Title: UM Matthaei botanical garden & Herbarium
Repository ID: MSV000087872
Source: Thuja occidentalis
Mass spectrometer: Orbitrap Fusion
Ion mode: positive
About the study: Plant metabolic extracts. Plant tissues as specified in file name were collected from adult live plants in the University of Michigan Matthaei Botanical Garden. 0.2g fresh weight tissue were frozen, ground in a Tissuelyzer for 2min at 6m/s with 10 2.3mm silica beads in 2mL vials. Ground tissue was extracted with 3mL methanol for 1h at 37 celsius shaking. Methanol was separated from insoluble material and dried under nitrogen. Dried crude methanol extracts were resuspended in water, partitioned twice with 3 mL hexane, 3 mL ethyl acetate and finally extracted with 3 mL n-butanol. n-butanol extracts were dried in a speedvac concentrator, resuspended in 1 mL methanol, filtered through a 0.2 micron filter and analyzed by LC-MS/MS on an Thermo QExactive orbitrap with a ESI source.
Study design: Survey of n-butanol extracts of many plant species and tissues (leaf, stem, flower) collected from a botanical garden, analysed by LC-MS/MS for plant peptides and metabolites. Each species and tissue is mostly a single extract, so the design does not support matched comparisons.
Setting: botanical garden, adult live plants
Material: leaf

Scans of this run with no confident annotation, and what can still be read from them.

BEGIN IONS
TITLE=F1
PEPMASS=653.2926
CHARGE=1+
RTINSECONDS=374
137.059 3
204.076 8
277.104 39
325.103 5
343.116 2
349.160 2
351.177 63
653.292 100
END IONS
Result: Fragments: 351.177 C17H28NaO6+, 277.104 C13H18NaO5+. Ion formula probably C34H46NaO11+. (p = 0.52)

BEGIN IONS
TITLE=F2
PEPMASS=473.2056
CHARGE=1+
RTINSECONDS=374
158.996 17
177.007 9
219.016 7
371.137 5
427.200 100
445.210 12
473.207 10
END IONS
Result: Losses from the precursor: CO to 445.210, CH2O2 to 427.200. No confident formula. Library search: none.

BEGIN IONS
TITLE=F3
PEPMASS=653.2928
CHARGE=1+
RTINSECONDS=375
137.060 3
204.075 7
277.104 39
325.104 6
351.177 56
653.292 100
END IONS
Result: Fragments: 351.177 C17H28NaO6+, 325.104 C17H18NaO5+, 277.104 C13H18NaO5+, 137.060 C8H9O2+. Ion formula probably C34H46NaO11+. (p = 0.52)

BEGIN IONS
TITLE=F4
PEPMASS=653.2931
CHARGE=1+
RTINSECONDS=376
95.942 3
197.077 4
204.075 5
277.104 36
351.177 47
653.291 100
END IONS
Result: Ion formula probably C34H46NaO11+. (p = 0.52)

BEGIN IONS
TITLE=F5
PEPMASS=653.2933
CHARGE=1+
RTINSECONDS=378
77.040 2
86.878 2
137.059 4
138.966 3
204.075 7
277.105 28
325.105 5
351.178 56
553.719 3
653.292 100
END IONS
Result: Main product ions: 351.178 C17H28NaO6+, 325.105 C17H18NaO5+, 277.105 C13H18NaO5+, 137.059 C8H9O2+. Ion formula probably C34H46NaO11+. (p = 0.52)

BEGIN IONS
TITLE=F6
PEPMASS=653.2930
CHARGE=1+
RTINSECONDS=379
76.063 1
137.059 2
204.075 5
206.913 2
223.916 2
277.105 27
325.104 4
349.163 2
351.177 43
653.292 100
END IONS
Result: Ion formula probably C34H46NaO11+. (p = 0.52)

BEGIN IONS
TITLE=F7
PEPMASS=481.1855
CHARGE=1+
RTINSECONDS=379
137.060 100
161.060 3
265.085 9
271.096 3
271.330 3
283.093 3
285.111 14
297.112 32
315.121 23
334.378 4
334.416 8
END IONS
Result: Assigned ions: 315.121 C18H19O5+, 297.112 C18H17O4+, 285.111 C17H17O4+, 137.060 C8H9O2+. Ion formula probably C27H29O8+. (p = 0.86)

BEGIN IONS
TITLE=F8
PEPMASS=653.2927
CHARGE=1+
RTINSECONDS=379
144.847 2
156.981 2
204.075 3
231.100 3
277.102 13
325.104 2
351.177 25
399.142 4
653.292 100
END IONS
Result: Ion formula probably C34H46NaO11+. (p = 0.52)

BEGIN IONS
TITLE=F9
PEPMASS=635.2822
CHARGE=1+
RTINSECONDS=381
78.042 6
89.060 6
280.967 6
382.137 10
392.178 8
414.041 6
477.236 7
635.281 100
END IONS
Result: Ion formula probably C31H43N2O12+. This ion alone may not settle the call. (p = 0.58)

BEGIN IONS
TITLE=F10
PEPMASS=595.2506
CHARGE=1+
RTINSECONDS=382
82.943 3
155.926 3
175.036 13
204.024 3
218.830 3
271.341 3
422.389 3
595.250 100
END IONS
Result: Ion formula probably C31H40NaO10+. This scan alone may not settle the call.

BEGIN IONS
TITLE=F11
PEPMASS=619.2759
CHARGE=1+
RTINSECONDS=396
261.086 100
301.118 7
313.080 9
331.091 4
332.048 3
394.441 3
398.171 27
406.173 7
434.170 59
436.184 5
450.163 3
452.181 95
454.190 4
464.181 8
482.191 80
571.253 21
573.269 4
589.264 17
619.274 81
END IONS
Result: Tentative formulas, best first: C33H39N4O8+, score 0.10. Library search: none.

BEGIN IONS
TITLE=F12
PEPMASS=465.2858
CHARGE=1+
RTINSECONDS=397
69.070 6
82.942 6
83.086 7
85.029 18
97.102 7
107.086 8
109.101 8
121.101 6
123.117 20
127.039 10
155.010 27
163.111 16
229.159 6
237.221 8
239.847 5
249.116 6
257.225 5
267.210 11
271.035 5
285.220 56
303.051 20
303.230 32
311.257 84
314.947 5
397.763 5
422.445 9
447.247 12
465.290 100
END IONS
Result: Small ions: 123.117 C9H15+, 121.101 C9H13+, 109.101 C8H13+, 107.086 C8H11+, 97.102 C7H13+, 85.029 C4H5O2+, 83.086 C6H11+, 69.070 C5H9+. Tentative formulas, best first: C27H37N4O3+, score 0.11. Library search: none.

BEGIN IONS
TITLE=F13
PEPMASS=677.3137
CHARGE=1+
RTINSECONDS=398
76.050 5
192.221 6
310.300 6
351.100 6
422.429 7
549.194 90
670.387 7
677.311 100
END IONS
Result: Ion formula probably C30H52NaO15+. What was isolated is the M+2 isotope of that ion.

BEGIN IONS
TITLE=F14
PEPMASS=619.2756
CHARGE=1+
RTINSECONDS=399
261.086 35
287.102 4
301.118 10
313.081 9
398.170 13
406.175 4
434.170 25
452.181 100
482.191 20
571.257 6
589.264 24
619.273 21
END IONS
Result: Losses from the precursor: CH2O to 589.264. Tentative formulas, best first: C33H39N4O8+, score 0.14. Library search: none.

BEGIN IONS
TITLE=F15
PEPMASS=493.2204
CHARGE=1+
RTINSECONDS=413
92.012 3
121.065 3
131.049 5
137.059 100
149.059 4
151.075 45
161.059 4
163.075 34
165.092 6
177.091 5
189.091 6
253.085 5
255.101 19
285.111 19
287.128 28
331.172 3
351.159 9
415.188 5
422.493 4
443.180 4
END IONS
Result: Ion formula probably C29H33O7+. (p = 0.81)

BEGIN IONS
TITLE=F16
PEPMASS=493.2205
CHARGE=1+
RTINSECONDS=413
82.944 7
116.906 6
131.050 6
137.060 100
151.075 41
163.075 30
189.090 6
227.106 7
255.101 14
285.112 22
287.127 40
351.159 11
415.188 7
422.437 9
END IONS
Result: Ion formula probably C29H33O7+. (p = 0.81)
